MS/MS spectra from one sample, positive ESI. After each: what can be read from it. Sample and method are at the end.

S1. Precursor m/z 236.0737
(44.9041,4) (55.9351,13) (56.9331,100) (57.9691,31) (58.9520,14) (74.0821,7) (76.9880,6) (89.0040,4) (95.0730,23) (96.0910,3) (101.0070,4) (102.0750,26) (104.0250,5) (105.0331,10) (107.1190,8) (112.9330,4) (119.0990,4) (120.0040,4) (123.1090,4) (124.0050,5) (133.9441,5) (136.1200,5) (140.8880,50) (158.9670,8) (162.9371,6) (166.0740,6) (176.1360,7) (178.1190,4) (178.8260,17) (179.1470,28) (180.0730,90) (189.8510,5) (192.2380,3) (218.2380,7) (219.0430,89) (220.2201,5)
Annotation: Tentative composition C12H14NO2S+. This scan alone may not settle the call. Some main peaks are unassigned, so the spectrum may be mixed. Elutes at 3160 s.

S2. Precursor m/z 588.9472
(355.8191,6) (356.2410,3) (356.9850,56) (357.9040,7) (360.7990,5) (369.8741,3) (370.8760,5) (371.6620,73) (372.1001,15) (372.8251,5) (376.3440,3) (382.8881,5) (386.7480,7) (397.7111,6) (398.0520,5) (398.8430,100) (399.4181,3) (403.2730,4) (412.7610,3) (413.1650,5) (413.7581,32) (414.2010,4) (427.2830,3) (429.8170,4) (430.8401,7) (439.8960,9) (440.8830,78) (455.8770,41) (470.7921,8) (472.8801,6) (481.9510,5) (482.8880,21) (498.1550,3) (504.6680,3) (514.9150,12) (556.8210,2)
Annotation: Likely inorganic or metal-containing ion. Elutes at 3161 s.

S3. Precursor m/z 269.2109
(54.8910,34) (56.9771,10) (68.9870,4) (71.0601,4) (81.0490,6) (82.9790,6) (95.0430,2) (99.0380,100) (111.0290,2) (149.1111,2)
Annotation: Tentative composition C16H29O3+. Another ion of the same compound would help confirm this. Some main peaks are unassigned, so the spectrum may be mixed. Elutes at 3160 s.

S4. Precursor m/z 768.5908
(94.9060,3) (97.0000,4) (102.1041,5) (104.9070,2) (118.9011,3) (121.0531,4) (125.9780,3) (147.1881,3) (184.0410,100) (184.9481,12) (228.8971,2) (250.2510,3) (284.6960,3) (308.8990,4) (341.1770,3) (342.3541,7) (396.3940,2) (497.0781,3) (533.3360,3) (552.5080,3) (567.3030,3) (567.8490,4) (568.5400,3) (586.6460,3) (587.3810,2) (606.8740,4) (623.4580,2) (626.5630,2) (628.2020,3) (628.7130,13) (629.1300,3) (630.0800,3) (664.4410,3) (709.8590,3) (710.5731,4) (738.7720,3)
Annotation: Tentative composition C44H83NO7P+. Elutes at 3159 s.

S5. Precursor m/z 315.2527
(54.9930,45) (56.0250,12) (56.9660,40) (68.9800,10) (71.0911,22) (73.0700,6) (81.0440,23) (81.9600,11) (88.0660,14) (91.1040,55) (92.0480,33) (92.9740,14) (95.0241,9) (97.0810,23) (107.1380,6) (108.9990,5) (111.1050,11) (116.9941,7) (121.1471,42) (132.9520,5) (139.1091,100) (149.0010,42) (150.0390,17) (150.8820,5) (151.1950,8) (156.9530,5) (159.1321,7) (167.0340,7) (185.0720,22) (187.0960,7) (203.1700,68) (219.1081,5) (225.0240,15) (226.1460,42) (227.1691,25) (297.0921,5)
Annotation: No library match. No confident formula. Elutes at 3160 s.

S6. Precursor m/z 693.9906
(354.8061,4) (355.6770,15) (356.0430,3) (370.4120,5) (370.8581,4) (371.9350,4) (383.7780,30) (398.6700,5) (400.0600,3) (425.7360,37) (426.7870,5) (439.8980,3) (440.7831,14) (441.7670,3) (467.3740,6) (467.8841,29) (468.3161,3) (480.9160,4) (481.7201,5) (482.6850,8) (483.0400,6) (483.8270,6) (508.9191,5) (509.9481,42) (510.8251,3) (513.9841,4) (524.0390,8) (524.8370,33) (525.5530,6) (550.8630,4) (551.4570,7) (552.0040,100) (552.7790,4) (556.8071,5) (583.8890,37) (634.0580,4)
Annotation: Likely inorganic or metal-containing ion. Elutes at 3161 s.

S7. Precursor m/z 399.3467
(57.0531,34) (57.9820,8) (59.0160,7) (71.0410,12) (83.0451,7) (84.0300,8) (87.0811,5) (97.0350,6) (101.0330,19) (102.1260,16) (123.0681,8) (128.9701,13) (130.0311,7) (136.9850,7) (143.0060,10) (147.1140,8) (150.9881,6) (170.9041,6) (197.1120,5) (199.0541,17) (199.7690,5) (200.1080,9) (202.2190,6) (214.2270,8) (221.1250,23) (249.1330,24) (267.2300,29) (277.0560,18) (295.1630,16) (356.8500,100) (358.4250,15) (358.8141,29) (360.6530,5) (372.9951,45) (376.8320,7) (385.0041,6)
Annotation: Tentative composition C24H47O4+. Some main peaks are unassigned, so the spectrum may be mixed. Elutes at 3161 s.

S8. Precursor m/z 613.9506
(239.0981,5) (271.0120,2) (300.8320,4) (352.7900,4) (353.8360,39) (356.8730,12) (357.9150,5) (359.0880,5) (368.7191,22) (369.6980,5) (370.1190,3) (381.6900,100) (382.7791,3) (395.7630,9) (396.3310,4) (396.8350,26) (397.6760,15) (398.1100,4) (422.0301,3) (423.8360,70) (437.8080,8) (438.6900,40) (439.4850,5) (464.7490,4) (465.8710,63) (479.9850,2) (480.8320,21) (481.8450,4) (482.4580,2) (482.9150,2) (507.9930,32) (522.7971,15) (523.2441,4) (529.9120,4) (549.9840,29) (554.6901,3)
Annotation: Likely inorganic or metal-containing ion. Elutes at 3159 s.

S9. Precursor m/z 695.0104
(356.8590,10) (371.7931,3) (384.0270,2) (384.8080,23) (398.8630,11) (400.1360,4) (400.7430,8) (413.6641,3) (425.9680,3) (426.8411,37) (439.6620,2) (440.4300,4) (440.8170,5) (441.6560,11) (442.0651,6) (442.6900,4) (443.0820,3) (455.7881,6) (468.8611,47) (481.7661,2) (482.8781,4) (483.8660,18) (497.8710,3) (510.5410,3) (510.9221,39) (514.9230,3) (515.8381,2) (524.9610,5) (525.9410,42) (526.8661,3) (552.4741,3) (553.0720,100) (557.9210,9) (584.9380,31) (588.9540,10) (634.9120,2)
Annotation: Likely inorganic or metal-containing ion. Elutes at 3161 s.

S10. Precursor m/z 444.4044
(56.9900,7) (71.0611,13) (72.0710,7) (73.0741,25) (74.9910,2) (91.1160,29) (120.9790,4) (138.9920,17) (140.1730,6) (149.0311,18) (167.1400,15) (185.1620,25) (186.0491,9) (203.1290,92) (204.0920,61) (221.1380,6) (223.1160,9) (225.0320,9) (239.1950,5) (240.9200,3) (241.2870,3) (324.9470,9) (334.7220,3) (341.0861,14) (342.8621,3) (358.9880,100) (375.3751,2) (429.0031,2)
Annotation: Tentative composition C26H54NO4+. Some main peaks are unassigned, so the spectrum may be mixed. Elutes at 3161 s.

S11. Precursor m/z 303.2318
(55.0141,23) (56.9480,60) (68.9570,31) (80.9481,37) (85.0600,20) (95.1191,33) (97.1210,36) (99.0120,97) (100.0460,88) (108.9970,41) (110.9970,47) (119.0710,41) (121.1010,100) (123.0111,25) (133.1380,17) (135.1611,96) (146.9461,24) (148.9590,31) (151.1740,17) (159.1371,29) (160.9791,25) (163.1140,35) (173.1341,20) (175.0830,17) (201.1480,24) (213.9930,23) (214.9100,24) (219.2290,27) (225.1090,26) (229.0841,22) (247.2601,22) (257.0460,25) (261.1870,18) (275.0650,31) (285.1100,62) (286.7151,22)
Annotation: The ion is C20H31O2+. Some main peaks are unassigned, so the spectrum may be mixed. Elutes at 3160 s.

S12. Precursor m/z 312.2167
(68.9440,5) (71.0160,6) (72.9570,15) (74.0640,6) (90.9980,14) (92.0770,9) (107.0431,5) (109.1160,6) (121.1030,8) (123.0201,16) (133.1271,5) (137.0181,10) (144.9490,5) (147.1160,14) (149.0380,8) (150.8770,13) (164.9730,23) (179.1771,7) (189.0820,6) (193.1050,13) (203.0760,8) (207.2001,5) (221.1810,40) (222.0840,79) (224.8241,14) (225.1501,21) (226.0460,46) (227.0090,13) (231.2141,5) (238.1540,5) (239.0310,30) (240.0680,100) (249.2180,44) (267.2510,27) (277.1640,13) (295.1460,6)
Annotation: Tentative composition C17H30NO4+. Some main peaks are unassigned, so the spectrum may be mixed. Elutes at 3161 s.

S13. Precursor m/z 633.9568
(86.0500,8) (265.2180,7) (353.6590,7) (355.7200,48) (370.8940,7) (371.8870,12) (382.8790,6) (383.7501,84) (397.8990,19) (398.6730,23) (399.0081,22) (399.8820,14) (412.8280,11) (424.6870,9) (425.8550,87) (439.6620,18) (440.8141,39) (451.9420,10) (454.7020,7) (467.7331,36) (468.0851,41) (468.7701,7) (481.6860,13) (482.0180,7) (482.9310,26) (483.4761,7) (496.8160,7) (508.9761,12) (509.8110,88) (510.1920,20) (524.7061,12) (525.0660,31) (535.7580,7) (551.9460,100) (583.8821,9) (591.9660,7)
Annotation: Likely inorganic or metal-containing ion. Elutes at 3161 s.

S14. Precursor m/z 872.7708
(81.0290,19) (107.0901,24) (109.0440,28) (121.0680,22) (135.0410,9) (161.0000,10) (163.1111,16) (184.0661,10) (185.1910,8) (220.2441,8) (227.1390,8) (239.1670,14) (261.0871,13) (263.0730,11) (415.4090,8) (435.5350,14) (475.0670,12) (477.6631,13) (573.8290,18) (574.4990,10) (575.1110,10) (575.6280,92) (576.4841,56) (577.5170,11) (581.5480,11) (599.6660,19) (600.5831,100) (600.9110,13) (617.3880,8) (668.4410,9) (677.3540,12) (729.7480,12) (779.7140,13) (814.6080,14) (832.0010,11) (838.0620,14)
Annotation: Tentative composition C55H102NO6+. Elutes at 3159 s.

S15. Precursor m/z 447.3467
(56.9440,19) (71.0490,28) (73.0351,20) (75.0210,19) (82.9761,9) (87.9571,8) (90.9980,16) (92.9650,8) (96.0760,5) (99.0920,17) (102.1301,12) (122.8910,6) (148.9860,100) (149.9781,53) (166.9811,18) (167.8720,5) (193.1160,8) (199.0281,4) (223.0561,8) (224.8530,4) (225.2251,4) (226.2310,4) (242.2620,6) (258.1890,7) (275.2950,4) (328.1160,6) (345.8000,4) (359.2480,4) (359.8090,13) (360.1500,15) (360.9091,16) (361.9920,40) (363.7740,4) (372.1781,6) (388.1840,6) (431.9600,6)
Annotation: Tentative composition C28H47O4+. Some main peaks are unassigned, so the spectrum may be mixed. Elutes at 3160 s.

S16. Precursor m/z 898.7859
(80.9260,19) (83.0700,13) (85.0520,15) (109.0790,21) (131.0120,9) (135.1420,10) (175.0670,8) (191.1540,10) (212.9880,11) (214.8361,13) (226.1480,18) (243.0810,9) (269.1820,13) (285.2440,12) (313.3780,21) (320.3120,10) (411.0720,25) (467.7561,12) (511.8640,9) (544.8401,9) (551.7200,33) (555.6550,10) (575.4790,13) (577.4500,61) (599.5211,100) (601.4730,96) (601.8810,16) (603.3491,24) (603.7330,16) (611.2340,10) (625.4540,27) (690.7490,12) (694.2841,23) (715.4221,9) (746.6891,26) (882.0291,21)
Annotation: Ion C57H104NO6+, likely [M+NH4]+ of C57H100O6; structure open. Elutes at 3161 s.

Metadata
Source: Homo sapiens
MS platform: Orbitrap Eclipse
Material: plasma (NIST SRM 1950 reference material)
Method: MS/MS in quadrupole linear ion trap
Title: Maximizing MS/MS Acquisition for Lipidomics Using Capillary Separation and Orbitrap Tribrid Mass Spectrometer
